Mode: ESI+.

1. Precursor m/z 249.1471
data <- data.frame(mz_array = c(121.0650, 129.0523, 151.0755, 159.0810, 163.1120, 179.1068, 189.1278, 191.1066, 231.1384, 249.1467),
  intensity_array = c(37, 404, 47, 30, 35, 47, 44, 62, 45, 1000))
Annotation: Small ions: 163.1120 C11H15O+, 121.0650 C8H9O+. Elutes at 3.2 min.

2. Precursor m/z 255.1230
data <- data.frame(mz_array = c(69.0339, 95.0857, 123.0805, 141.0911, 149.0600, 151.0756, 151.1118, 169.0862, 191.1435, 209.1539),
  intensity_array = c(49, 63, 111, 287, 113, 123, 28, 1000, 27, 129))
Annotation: Ion C13H19O5+, likely [M+H]+ of C13H18O5; structure open. Elutes at 3.2 min.
Peak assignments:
69.0339: C4H5O+
95.0857: C7H11+
123.0805: C8H11O+
141.0911: C8H13O2+
149.0600: C9H9O2+
151.0756: C9H11O2+
169.0862: C9H13O3+

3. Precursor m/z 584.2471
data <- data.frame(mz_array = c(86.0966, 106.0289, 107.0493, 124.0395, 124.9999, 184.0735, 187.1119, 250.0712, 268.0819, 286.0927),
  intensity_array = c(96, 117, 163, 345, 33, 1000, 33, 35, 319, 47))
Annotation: Small ions: 124.0395 C6H6NO2+, 107.0493 C7H7O+, 86.0966 C5H12N+. Formula candidates: C24H43NO13P+, score 0.42; C29H39NNaO10+, score 0.15. Elutes at 3.2 min.

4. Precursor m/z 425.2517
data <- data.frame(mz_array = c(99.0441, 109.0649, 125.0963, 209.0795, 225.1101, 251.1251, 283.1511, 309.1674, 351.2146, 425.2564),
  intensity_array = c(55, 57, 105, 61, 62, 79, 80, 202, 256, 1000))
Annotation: Small ions: 125.0963 C8H13O+, 109.0649 C7H9O+, 99.0441 C5H7O2+. Formula candidates: C21H38NaO7+, score 0.19. Elutes at 3.3 min.

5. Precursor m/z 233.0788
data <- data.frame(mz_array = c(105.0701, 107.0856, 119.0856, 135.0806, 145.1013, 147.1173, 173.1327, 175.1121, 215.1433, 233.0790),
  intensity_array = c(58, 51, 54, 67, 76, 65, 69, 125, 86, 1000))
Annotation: Best ion formula, uncertain: C11H14NaO4+. Elutes at 3.3 min.
Peak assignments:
105.0701: C8H9+
107.0856: C8H11+
119.0856: C9H11+
135.0806: C9H11O+
233.0790: precursor

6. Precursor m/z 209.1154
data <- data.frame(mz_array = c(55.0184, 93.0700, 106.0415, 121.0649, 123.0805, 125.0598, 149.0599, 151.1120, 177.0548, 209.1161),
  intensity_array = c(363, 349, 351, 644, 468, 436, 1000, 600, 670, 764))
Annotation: Best ion formula, uncertain: C10H18NaO3+. This spectrum alone may not be enough to confirm it. Elutes at 3.3 min.
Peak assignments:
55.0184: C3H3O+
93.0700: C7H9+
121.0649: C8H9O+
123.0805: C8H11O+
125.0598: C7H9O2+
151.1120: C10H15O+
209.1161: precursor

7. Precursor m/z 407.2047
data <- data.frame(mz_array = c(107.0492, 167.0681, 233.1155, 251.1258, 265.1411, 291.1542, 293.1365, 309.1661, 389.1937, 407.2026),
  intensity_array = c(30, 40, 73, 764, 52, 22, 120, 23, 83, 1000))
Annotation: Best ion formula, uncertain: C20H32NaO7+. This scan alone may not settle the call. Elutes at 3.4 min.
Peak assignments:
167.0681: C7H12NaO3+
233.1155: C12H18NaO3+
251.1258: C12H20NaO4+
265.1411: C13H22NaO4+
293.1365: C14H22NaO5+
389.1937: C20H30NaO6+
407.2026: precursor

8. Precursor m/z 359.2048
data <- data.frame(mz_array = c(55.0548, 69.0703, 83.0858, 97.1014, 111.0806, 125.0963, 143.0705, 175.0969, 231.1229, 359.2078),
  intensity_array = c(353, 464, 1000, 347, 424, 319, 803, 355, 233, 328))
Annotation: Ion C18H31O7+, likely [M+H]+ of C18H30O7; structure open. Elutes at 3.4 min.
Possible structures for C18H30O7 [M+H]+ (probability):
9-[(8-carboxyoctanoyl)oxy]-9-oxononanoic acid, O=C(O)CCCCCCCC(=O)OC(=O)CCCCCCCC(=O)O (13%)
something else (87%)
Peak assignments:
55.0548: C4H7+
69.0703: C5H9+
83.0858: C6H11+
97.1014: C7H13+
111.0806: C7H11O+
125.0963: C8H13O+
143.0705: C7H11O3+
175.0969: C8H15O4+
231.1229: C11H19O5+
359.2078: precursor

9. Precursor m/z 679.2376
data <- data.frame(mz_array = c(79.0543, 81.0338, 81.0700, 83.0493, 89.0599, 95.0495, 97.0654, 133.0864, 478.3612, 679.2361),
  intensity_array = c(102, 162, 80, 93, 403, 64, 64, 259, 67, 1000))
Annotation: Small ions: 133.0864 C6H13O3+, 97.0654 C6H9O+, 95.0495 C6H7O+, 89.0599 C4H9O2+, 83.0493 C5H7O+, 81.0700 C6H9+, 81.0338 C5H5O+, 79.0543 C6H7+. Formula candidates: C36H39O13+, score 0.22; C29H44O16P+, score 0.14. Elutes at 3.5 min.

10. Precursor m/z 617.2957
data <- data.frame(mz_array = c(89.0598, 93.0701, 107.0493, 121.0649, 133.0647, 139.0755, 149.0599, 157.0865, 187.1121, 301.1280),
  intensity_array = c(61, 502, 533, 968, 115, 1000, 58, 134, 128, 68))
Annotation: Best ion formula, uncertain: C33H45O11+. Elutes at 3.5 min.
Peak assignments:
89.0598: C4H9O2+
93.0701: C7H9+
107.0493: C7H7O+
121.0649: C8H9O+
133.0647: C9H9O+
139.0755: C8H11O2+
149.0599: C9H9O2+
157.0865: C8H13O3+
187.1121: C13H15O+
301.1280: C14H21O7+

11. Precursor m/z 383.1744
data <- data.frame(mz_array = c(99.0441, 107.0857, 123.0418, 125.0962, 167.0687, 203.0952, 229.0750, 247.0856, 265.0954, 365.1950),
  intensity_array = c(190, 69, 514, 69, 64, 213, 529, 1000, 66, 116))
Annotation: Small ions: 125.0962 C8H13O+, 107.0857 C8H11+, 99.0441 C5H7O2+. Elutes at 3.5 min.

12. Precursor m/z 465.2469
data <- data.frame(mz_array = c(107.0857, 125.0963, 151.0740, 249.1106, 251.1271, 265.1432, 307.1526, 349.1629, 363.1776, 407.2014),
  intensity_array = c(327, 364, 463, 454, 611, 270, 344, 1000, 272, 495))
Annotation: Best ion formula, uncertain: C23H38NaO8+. Elutes at 3.5 min.
Peak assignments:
107.0857: C8H11+
125.0963: C8H13O+
151.0740: C7H12NaO2+
249.1106: C12H18NaO4+
265.1432: C15H21O4+
307.1526: C15H24NaO5+
349.1629: C17H26NaO6+
363.1776: C18H28NaO6+

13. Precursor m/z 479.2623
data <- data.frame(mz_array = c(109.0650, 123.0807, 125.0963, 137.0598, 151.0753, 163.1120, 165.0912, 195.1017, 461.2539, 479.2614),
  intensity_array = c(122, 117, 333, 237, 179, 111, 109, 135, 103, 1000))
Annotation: Best ion formula, uncertain: C24H40NaO8+. This scan alone may not settle the call. Elutes at 3.5 min.
Peak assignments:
109.0650: C7H9O+
123.0807: C8H11O+
125.0963: C8H13O+
137.0598: C8H9O2+
151.0753: C9H11O2+
163.1120: C11H15O+
165.0912: C10H13O2+
195.1017: C11H15O3+
479.2614: precursor

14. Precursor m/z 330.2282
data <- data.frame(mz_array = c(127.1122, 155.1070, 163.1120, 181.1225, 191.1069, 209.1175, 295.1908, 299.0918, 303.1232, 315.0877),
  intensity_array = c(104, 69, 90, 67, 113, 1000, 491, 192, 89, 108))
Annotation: Ion C17H32NO5+, likely [M+NH4]+ of C17H28O5; structure open. Some main peaks are unassigned, so the spectrum may be mixed. Elutes at 3.6 min.

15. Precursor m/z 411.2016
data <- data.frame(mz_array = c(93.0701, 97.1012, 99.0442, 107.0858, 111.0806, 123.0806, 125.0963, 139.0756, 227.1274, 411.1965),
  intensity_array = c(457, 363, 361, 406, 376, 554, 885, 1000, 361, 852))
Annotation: Formula candidates: C21H31O8+, score 0.90. If right, neutral C21H30O8, [M+H]+. Assuming C21H31O8+: main product ions: 227.1274 C12H19O4+, 139.0756 C8H11O2+, 125.0963 C8H13O+, 123.0806 C8H11O+, 111.0806 C7H11O+, 107.0858 C8H11+, 99.0442 C5H7O2+, 97.1012 C7H13+, 93.0701 C7H9+. Elutes at 3.6 min.

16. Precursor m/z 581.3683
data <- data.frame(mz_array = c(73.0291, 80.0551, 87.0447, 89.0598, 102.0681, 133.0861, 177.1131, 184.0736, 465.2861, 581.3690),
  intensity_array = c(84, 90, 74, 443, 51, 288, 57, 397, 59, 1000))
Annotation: Small ions: 133.0861 C6H13O3+, 89.0598 C4H9O2+, 87.0447 C4H7O2+, 73.0291 C3H5O2+. Elutes at 3.6 min.

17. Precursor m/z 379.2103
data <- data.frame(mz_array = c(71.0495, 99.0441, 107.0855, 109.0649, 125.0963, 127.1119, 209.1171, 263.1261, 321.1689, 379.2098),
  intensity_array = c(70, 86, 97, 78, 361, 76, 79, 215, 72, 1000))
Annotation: Best ion formula, uncertain: C19H32NaO6+. This scan alone may not settle the call. Elutes at 3.6 min.
Peak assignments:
71.0495: C4H7O+
99.0441: C5H7O2+
107.0855: C8H11+
109.0649: C7H9O+
125.0963: C8H13O+
127.1119: C8H15O+
209.1171: C12H17O3+
263.1261: C13H20NaO4+
379.2098: precursor

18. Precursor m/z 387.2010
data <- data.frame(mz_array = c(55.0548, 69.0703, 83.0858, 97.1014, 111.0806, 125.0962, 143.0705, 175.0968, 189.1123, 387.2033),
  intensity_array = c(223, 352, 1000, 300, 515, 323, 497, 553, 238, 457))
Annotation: Best ion formula, uncertain: C19H31O8+. Elutes at 3.6 min.
Peak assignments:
55.0548: C4H7+
69.0703: C5H9+
83.0858: C6H11+
97.1014: C7H13+
111.0806: C7H11O+
125.0962: C8H13O+
143.0705: C7H11O3+
175.0968: C8H15O4+
189.1123: C9H17O4+
387.2033: precursor

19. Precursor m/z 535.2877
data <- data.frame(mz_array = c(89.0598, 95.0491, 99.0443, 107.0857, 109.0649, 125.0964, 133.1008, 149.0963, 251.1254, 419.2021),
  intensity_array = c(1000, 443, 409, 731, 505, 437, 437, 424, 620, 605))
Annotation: Best ion formula, uncertain: C27H44NaO9+. This scan alone may not settle the call. Elutes at 3.6 min.
Peak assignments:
89.0598: C4H9O2+
95.0491: C6H7O+
99.0443: C5H7O2+
107.0857: C8H11+
109.0649: C7H9O+
125.0964: C8H13O+
133.1008: C10H13+
149.0963: C10H13O+
251.1254: C12H20NaO4+

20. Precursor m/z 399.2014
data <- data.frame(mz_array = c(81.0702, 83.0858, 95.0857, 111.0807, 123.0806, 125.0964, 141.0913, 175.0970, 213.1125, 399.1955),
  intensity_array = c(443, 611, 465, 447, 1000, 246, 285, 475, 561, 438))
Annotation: Best ion formula, uncertain: C20H31O8+. Elutes at 3.6 min.
Peak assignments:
81.0702: C6H9+
83.0858: C6H11+
95.0857: C7H11+
111.0807: C7H11O+
123.0806: C8H11O+
125.0964: C8H13O+
141.0913: C8H13O2+
175.0970: C8H15O4+
213.1125: C11H17O4+

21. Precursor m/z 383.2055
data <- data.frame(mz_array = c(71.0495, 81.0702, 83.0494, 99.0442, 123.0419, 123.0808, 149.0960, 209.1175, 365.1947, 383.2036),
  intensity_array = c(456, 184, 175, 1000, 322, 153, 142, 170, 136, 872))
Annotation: Best ion formula, uncertain: C18H32NaO7+. This ion alone may not settle the call. Elutes at 3.6 min.
Peak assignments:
71.0495: C4H7O+
81.0702: C6H9+
83.0494: C5H7O+
99.0442: C5H7O2+
123.0419: C5H8NaO2+
123.0808: C8H11O+
149.0960: C10H13O+
209.1175: C12H17O3+
365.1947: C18H30NaO6+
383.2036: precursor

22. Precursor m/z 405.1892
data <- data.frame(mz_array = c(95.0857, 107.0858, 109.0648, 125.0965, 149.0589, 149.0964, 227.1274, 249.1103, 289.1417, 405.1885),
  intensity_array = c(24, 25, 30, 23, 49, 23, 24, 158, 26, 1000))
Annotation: Ion C20H30NaO7+, likely [M+Na]+ of C20H30O7; structure open. Elutes at 3.6 min.
Possible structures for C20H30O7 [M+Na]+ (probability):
Botcinin I, CCCCC(=O)C=CC(=O)OC1C(C)OC2(C)C(O)C(C)C(=O)OC2C1C (33%)
something else (67%)
Peak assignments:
95.0857: C7H11+
107.0858: C8H11+
109.0648: C7H9O+
125.0965: C8H13O+
149.0589: C9H9O2+
149.0964: C10H13O+
227.1274: C12H19O4+
249.1103: C12H18NaO4+
289.1417: C15H22NaO4+
405.1885: precursor

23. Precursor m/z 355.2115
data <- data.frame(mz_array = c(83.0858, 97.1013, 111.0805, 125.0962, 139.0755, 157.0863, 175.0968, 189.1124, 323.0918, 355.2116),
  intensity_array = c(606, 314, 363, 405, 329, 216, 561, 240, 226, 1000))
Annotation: Best ion formula, uncertain: C19H31O6+. Elutes at 3.6 min.
Peak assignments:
83.0858: C6H11+
97.1013: C7H13+
111.0805: C7H11O+
125.0962: C8H13O+
139.0755: C8H11O2+
157.0863: C8H13O3+
175.0968: C8H15O4+
189.1124: C9H17O4+
355.2116: precursor

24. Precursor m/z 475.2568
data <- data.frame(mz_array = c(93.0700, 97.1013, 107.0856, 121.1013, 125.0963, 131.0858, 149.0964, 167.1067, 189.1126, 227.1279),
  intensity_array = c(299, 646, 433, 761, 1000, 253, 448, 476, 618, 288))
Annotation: Small ions: 149.0964 C10H13O+, 131.0858 C10H11+, 125.0963 C8H13O+, 121.1013 C9H13+, 107.0856 C8H11+, 97.1013 C7H13+, 93.0700 C7H9+. Elutes at 3.6 min.

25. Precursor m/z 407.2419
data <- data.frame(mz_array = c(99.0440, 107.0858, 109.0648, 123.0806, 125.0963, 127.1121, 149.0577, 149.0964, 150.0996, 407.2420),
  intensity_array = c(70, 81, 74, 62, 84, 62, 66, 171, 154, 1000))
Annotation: Best ion formula, uncertain: C21H36NaO6+. This scan alone may not settle the call. Elutes at 3.7 min.
Peak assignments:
99.0440: C5H7O2+
107.0858: C8H11+
109.0648: C7H9O+
123.0806: C8H11O+
125.0963: C8H13O+
127.1121: C8H15O+
149.0577: C7H10NaO2+
149.0964: C10H13O+
407.2420: precursor

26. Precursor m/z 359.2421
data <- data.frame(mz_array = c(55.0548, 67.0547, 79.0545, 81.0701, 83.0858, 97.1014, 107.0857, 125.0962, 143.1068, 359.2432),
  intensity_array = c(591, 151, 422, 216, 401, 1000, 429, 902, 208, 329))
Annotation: Small ions: 143.1068 C8H15O2+, 125.0962 C8H13O+, 107.0857 C8H11+, 97.1014 C7H13+, 83.0858 C6H11+, 81.0701 C6H9+, 79.0545 C6H7+, 67.0547 C5H7+, 55.0548 C4H7+. Formula candidates: C19H35O6+, score 0.47. Elutes at 3.7 min.

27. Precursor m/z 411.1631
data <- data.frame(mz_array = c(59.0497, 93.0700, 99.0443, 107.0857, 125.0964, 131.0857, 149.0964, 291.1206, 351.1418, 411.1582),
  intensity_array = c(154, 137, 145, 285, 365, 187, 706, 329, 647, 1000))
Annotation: Precursor loses C2H4O2 to 351.1418. Small ions: 149.0964 C10H13O+, 131.0857 C10H11+, 125.0964 C8H13O+, 107.0857 C8H11+, 99.0443 C5H7O2+, 93.0700 C7H9+, 59.0497 C3H7O+. Formula candidates: C18H28NaO9+, score 0.36; C24H27O4S+, score 0.20. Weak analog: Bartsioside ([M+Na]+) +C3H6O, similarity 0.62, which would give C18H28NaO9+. Elutes at 3.7 min.

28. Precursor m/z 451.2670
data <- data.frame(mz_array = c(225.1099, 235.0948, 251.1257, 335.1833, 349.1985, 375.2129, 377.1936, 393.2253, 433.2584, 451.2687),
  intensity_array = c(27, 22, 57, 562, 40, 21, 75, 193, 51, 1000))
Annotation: Best ion formula, uncertain: C23H40NaO7+. This scan alone may not settle the call. Elutes at 3.7 min.
Peak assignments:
225.1099: C10H18NaO4+
251.1257: C12H20NaO4+
335.1833: C17H28NaO5+
349.1985: C18H30NaO5+
377.1936: C19H30NaO6+
393.2253: C20H34NaO6+
451.2687: precursor

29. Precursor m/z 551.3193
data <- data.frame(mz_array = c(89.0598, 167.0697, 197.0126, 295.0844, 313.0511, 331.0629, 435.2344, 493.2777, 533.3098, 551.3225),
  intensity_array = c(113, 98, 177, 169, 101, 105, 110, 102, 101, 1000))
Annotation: Precursor loses H2O to 533.3098. Small ions: 89.0598 C4H9O2+. Elutes at 3.7 min.

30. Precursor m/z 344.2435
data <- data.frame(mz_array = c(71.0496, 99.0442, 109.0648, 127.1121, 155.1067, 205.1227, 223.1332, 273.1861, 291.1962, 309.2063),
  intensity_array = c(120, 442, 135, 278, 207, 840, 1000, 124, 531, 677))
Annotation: Ion C18H34NO5+, likely [M+NH4]+ of C18H30O5; structure open. Elutes at 3.7 min.
Peak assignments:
71.0496: C4H7O+
99.0442: C5H7O2+
109.0648: C7H9O+
127.1121: C8H15O+
155.1067: C9H15O2+
273.1861: C18H25O2+
291.1962: C18H27O3+
309.2063: C18H29O4+

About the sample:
Organism or sample type: Homo sapiens
MS platform: Q Exactive
Sample metadata: treatment: bacteriophage therapy with antibiotics; extract: methanol-water (4:1); material: saliva swab; time: day 3; method: C18 reverse phase, positive ESI, Q Exactive; clinical group: Staphylococcus aureus device infection
Title: Bacteriophage
MassIVE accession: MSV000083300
